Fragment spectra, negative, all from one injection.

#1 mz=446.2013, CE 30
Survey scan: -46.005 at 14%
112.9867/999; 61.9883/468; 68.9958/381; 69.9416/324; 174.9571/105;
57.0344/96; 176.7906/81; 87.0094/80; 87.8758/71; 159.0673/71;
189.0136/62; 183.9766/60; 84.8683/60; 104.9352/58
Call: By mass alone: 87.0094 C3H3O3-, 57.0344 C3H5O-. Eluted at 169 s.

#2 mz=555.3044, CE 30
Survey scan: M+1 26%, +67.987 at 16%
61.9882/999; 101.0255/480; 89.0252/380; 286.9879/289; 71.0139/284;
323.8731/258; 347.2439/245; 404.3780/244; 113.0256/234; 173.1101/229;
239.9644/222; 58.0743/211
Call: By mass alone: 89.0252 C3H5O3-, 71.0139 C3H3O2-. Often a marker: 89.0252 (lactate); isomers are possible. Eluted at 170 s.

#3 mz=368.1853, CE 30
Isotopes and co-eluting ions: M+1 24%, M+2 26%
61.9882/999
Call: Formula candidates: C22H26NO4-, score 0.15. Eluted at 175 s.

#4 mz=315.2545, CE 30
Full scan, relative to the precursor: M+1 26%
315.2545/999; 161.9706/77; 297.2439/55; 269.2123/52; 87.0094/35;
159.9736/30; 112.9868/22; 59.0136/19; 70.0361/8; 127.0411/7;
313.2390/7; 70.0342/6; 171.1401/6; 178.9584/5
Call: Best ion formula, uncertain: C18H35O4-. Confidence 0.79. Eluted at 177 s.
Assigned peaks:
  59.0136 = C2H3O2-
  87.0094 = C3H3O3-
  127.0411 = C6H7O3-
  171.1401 = C10H19O2-
  269.2123 = C16H29O3-
  297.2439 = C18H33O3-
  315.2545 = C18H35O4- precursor
Candidates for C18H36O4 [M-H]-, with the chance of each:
  9,18-dihydroxyoctadecanoic acid, O=C(O)CCCCCCCC(O)CCCCCCCCCO (0.13)
  10,18-dihydroxyoctadecanoic acid, O=C(O)CCCCCCCCC(O)CCCCCCCCO (0.10)
  12,18-dihydroxyoctadecanoate, O=C(O)CCCCCCCCCCC(O)CCCCCCO (0.07)
  9,10-Dihydroxystearic acid, CCCCCCCCC(O)C(O)CCCCCCCC(=O)O (0.05)
  not listed (0.65)

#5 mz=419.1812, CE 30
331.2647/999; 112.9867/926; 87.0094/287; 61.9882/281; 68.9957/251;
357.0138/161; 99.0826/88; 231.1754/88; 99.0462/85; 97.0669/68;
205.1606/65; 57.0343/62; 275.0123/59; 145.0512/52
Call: By mass alone: 87.0094 C3H3O3-, 57.0343 C3H5O-. The spectrum may be mixed. Eluted at 177 s.

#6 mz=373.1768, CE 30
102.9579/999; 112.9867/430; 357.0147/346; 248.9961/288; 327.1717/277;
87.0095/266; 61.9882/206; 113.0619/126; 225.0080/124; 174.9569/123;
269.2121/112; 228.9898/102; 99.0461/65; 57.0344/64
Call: By mass alone: 87.0095 C3H3O3-, 57.0344 C3H5O-. The spectrum may be mixed. Eluted at 177 s.

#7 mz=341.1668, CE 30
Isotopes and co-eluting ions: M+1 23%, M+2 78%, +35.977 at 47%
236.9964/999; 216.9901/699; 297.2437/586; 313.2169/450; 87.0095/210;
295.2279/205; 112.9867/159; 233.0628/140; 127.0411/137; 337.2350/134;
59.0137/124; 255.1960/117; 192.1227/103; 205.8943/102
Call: By mass alone: 87.0095 C3H3O3-, 59.0137 C2H3O2-. Eluted at 178 s.

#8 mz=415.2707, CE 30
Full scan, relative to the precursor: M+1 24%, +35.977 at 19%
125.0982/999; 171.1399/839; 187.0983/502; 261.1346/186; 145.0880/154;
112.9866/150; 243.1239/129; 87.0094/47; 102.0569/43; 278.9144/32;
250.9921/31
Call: Best ion formula, uncertain: C22H39O7-. Confidence 0.74. Eluted at 181 s.
Assigned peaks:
  87.0094 = C3H3O3-
  125.0982 = C8H13O-
  145.0880 = C7H13O3-
  171.1399 = C10H19O2-
  187.0983 = C9H15O4-
  243.1239 = C12H19O5-
  261.1346 = C12H21O6-

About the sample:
Source: Homo sapiens
Instrument: Thermo Q Exactive Orbitrap
Sample: strain: MiaPaCa-2; material: pancreatic cancer cells; extract: methanol/MTBE/water lipid extraction (upper MTBE phase); chromatography: Reversed phase; Cadenza CD-C18 HPLC column (3.0 μm) 2.0 mm i.d. x 150 mm length (Imtakt, CD025)
Study: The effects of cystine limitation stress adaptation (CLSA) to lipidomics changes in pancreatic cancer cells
